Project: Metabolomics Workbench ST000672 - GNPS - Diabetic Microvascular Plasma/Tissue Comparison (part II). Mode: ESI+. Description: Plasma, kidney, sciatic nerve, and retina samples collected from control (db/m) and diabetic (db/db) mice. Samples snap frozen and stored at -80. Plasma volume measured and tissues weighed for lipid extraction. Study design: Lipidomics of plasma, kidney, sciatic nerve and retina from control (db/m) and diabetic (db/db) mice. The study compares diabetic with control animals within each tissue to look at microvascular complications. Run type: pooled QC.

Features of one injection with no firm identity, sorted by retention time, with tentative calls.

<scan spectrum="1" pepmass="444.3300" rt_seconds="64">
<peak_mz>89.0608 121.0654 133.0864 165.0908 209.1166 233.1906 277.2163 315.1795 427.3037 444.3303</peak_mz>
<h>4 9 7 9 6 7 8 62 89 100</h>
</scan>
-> [M+NH4]+ of C24H42O6, probably CC(C)(C)CC(C)(C)c1ccc(OCCOCCOCCOCCOCCO)cc1. Likely class: Benzene and substituted derivatives. (p = 0.74).
Structure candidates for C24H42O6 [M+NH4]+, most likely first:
- 0.74 CC(C)(C)CC(C)(C)c1ccc(OCCOCCOCCOCCOCCO)cc1
- 0.05 CCCCCC(C)(C)c1ccc(OCCOCCOCCOCCOCCO)cc1
- 0.21 other
Fragment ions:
- 444.3303 precursor
- 427.3037 C24H43O6+
- 315.1795 C16H27O6+ from *c1ccc(OCCOCCOCCOCCOCCO)cc1
- 233.1906 C16H25O+ from *CCOc1ccc(C(C)(C)CC(C)(C)C)cc1
- 209.1166 C12H17O3+
- 165.0908 C10H13O2+
- 121.0654 C8H9O+

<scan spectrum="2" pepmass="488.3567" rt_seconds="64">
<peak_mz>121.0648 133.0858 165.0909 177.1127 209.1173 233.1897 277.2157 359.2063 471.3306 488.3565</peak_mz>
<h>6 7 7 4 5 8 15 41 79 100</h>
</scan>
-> Tentatively CC(C)(C)CC(C)(C)c1ccc(OCCOCCOCCOCCOCCOCCO)cc1 or a related isomer (C26H46O7, [M+NH4]+). Likely class: Benzene and substituted derivatives. (p = 0.53).
Structure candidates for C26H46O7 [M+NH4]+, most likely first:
- 0.46 CC(C)(C)CC(C)(C)c1ccc(OCCOCCOCCOCCOCCOCCO)cc1
- 0.54 other
Fragment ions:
- 488.3565 precursor
- 471.3306 C26H47O7+
- 359.2063 C18H31O7+
- 233.1897 C16H25O+
- 209.1173 C12H17O3+
- 165.0909 C10H13O2+
- 121.0648 C8H9O+

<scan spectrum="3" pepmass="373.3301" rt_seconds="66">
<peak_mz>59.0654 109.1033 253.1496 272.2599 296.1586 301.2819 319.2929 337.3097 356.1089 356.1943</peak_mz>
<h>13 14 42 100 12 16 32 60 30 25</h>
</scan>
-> Ion formula probably C22H45O4+.

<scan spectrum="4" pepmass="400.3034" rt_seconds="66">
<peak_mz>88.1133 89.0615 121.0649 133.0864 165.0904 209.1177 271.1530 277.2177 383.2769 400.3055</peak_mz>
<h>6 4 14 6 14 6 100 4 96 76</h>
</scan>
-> [M+NH4]+ of C22H38O5; best candidate, uncertain: Triton X-45(n=4), CC(C)(C)CC(C)(C)c1ccc(OCCOCCOCCOCCO)cc1. Likely class: Benzene and substituted derivatives. (p = 0.69).
Structure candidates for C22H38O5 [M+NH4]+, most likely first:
- 0.69 Triton X-45(n=4), CC(C)(C)CC(C)(C)c1ccc(OCCOCCOCCOCCO)cc1
- 0.03 CCCCCC(C)(C)c1ccc(OCCOCCOCCOCCO)cc1
- 0.28 other
Fragment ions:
- 400.3055 precursor
- 383.2769 C22H39O5+
- 271.1530 C14H23O5+
- 209.1177 C12H17O3+
- 165.0904 C10H13O2+
- 121.0649 C8H9O+

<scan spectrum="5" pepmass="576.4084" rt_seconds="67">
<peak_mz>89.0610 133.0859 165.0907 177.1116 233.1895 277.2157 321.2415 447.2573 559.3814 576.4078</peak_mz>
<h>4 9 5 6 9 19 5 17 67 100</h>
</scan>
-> [M+NH4]+ of C30H54O9, probably Anapoe-X-114, CC(C)(C)CC(C)(C)c1ccc(OCCOCCOCCOCCOCCOCCOCCOCCO)cc1. Likely class: Benzene and substituted derivatives. (p = 0.73).
Structure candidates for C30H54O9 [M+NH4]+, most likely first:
- 0.73 Anapoe-X-114, CC(C)(C)CC(C)(C)c1ccc(OCCOCCOCCOCCOCCOCCOCCOCCO)cc1
- 0.04 CCCCCCCCc1ccc(OCCOCCOCCOCCOCCOCCOCCOCCO)cc1
- 0.23 other
Fragment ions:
- 576.4078 precursor
- 559.3814 C30H55O9+
- 447.2573 C22H39O9+ from *c1ccc(OCCOCCOCCOCCOCCOCCOCCOCCO)cc1
- 277.2157 C18H29O2+ from *CCOCCOc1ccc(C(C)(C)CC(C)(C)C)cc1
- 233.1895 C16H25O+ from *CCOc1ccc(C(C)(C)CC(C)(C)C)cc1
- 177.1116 C8H17O4+ from *CCOCCOCCOCCO
- 165.0907 C10H13O2+
- 133.0859 C6H13O3+ from *CCOCCOCCO

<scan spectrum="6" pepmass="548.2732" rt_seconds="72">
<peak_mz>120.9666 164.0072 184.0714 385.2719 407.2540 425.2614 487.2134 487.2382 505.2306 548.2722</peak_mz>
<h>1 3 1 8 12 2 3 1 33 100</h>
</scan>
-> A weak lead: LPE 22:6, C27H44NO7P, [M+Na]+. (p = 0.67).
Fragment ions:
- 548.2722 precursor
- 505.2306 C25H39NaO7P+

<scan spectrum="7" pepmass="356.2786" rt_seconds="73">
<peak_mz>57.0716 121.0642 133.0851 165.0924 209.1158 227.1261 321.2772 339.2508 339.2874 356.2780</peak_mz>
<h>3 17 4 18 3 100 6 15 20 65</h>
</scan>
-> Composition C20H38NO4+; not identified further. This scan alone may not settle the call.

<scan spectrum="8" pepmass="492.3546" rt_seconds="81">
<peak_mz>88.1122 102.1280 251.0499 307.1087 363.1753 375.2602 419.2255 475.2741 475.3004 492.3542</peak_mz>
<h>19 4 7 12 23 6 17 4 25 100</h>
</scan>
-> Fragments with one fitting formula: 102.1280 C6H16N+, 88.1122 C5H14N+.

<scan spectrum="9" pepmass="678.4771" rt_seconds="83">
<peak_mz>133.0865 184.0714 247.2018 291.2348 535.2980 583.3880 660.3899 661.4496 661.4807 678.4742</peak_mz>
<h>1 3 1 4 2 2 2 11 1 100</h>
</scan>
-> Ion formula probably C35H68NO11+. This scan alone may not settle the call.

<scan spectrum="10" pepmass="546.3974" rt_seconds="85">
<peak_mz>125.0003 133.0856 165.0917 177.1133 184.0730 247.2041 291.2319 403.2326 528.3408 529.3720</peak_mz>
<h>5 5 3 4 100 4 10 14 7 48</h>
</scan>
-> Precursor loses NH3 to 529.3720.

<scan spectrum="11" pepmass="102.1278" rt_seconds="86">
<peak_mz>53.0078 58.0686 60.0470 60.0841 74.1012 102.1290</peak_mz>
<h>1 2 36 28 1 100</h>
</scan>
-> Ion formula probably C6H16N+.

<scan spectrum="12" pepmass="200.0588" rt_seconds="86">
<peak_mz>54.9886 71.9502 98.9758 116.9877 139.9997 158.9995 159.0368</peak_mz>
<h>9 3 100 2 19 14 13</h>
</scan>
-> Probably not a sample metabolite as such: calcium adduct ion, CaC7H14NO3+. (p = 0.58)

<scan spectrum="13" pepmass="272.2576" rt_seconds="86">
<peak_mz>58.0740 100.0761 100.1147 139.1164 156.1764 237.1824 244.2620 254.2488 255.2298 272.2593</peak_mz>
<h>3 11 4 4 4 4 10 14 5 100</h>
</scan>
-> Composition C16H34NO2+; not identified further.

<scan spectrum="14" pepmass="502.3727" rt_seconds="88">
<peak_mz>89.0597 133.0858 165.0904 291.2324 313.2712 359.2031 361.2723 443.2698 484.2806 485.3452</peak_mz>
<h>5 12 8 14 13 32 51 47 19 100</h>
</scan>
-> Ion formula probably C27H52NO7+.

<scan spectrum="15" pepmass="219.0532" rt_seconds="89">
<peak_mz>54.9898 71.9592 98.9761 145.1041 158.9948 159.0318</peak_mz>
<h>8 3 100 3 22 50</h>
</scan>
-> Reads as metal adduct ion. (p = 0.60)

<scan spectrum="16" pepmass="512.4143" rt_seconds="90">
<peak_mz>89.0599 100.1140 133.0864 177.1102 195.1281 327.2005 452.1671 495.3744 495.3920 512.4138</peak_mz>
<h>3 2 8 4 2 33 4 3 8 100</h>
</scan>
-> Ion formula probably C26H58NO8+. This spectrum alone may not be enough to confirm it. (p = 0.67).
Structure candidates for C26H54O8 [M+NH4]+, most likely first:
- 0.39 Dodecylheptaglycol, CCCCCCCCCCCCOCCOCCOCCOCCOCCOCCOCCO
- 0.61 other
Fragment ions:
- 512.4138 precursor
- 495.3920 C26H55O8+
- 327.2005 C14H31O8+
- 133.0864 C6H13O3+
- 89.0599 C4H9O2+

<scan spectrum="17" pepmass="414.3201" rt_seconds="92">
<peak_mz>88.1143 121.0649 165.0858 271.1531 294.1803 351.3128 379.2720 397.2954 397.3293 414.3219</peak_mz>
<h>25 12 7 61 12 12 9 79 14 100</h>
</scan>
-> Tentatively CCCCCCC(C)(C)c1ccc(OCCOCCOCCOCCO)cc1 or a related isomer (C23H40O5, [M+NH4]+). This scan alone may not settle the call. (p = 0.51).
Structure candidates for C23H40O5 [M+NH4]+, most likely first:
- 0.38 CCCCCCC(C)(C)c1ccc(OCCOCCOCCOCCO)cc1
- 0.12 nonoxynol 4, CCCCCCCCCc1ccc(OCCOCCOCCOCCO)cc1
- 0.03 CCCCCC(C)(CC)c1ccc(OCCOCCOCCOCCO)cc1
- 0.47 other
Fragment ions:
- 414.3219 precursor
- 397.2954 C23H41O5+
- 271.1531 C14H23O5+
- 121.0649 C8H9O+

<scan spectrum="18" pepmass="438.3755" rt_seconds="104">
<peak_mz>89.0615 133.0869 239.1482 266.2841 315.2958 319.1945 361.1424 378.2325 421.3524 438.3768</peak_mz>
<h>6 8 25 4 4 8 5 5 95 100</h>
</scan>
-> Likely formula C23H48O6 ([M+NH4]+, ion C23H52NO6+). Likely class: Organooxygen compounds. This scan alone may not settle the call. (p = 0.83).
Structure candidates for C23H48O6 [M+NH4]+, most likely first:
- 0.30 2-[2-[2-[2-(2-tridecoxyethoxy)ethoxy]ethoxy]ethoxy]ethanol, CCCCCCCCCCCCCOCCOCCOCCOCCOCCO
- 0.70 other
Fragment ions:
- 438.3768 precursor
- 421.3524 C23H49O6+
- 239.1482 C10H23O6+

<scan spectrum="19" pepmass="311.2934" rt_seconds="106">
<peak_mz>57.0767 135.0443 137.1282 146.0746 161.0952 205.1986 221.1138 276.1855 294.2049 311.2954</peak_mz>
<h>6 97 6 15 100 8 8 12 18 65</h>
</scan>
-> Composition C20H39O2+; not identified further. This scan alone may not settle the call.

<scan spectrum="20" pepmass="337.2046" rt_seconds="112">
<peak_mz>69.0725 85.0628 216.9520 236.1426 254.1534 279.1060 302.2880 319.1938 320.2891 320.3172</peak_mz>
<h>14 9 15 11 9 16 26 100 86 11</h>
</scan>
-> Precursor loses H2O to 319.1938.

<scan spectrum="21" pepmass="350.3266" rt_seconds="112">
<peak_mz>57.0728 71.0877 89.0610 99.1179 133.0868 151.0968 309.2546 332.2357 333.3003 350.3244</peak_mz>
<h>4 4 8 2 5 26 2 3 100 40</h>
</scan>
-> Tentatively 2-[2-(2-tridecoxyethoxy)ethoxy]ethanol, CCCCCCCCCCCCCOCCOCCOCCO or a related isomer (C19H40O4, [M+NH4]+). (p = 0.51).
Structure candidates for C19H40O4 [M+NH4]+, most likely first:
- 0.35 2-[2-(2-tridecoxyethoxy)ethoxy]ethanol, CCCCCCCCCCCCCOCCOCCOCCO
- 0.05 2-[2-[2-(11-methyldodecoxy)ethoxy]ethoxy]ethanol, CC(C)CCCCCCCCCCOCCOCCOCCO
- 0.60 other
Fragment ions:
- 350.3244 precursor
- 333.3003 C19H41O4+
- 151.0968 C6H15O4+

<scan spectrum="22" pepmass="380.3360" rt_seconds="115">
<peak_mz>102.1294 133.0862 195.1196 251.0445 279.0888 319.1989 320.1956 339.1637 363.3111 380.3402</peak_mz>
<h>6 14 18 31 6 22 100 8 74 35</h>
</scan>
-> Composition C20H46NO5+; not identified further. This scan alone may not settle the call.

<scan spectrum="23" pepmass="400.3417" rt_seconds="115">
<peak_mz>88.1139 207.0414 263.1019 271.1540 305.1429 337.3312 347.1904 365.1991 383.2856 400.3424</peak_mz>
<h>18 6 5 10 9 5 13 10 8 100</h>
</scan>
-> Ion formula probably C23H46NO4+.

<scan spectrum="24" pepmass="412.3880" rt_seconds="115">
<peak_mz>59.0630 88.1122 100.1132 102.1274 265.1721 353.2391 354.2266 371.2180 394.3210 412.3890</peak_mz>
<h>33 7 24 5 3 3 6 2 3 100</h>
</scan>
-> Fragments with one fitting formula: 102.1274 C6H16N+, 88.1122 C5H14N+.

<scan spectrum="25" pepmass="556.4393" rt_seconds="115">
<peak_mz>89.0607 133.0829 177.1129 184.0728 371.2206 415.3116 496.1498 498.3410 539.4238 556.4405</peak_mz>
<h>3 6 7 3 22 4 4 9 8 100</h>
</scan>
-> Ion formula probably C28H62NO9+. This spectrum alone may not be enough to confirm it.

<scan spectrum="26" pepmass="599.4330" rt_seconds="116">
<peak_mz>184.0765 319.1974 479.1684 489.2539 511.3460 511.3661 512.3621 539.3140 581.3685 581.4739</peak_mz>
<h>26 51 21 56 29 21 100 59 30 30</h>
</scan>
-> Not annotated.

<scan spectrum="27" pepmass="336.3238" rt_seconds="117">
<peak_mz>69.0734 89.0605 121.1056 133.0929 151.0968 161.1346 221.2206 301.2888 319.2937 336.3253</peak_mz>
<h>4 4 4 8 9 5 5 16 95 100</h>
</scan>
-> Ion formula probably C22H42NO+.

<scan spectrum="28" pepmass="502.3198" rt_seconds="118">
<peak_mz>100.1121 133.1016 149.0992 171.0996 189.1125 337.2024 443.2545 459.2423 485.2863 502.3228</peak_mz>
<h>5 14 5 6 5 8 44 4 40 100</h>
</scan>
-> Fragments with one fitting formula: 133.1016 C10H13+, 100.1121 C6H14N+.

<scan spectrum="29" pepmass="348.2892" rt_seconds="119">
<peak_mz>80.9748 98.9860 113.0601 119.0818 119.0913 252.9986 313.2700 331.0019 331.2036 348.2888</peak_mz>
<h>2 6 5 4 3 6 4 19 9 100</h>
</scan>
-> Ion formula probably C22H38NO2+.

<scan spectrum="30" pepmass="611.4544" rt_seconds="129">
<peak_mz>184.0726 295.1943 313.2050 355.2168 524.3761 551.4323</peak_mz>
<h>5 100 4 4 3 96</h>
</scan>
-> Tentative formulas, best first: C32H69O6P2+ (100% of fragment height).

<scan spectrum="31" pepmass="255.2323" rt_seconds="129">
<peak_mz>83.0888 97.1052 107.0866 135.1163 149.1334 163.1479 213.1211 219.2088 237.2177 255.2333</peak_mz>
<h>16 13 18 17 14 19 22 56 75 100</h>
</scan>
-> Composition C16H31O2+; not identified further. This scan alone may not settle the call.

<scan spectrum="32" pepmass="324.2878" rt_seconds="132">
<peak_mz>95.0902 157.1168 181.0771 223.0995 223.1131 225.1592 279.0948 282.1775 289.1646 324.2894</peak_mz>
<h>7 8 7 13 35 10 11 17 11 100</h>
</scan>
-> Composition C20H38NO2+; not identified further. This scan alone may not settle the call.

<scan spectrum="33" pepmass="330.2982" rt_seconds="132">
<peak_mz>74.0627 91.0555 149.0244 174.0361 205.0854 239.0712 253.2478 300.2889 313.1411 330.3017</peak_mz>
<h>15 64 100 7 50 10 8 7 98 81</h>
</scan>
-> Ion formula probably C19H40NO3+. This spectrum alone may not be enough to confirm it.

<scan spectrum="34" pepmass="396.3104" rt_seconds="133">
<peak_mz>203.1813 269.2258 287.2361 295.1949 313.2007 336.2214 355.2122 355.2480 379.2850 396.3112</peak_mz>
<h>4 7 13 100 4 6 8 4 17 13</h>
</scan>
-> Composition C23H42NO4+; not identified further. Some main peaks are unassigned, so the spectrum may be mixed.
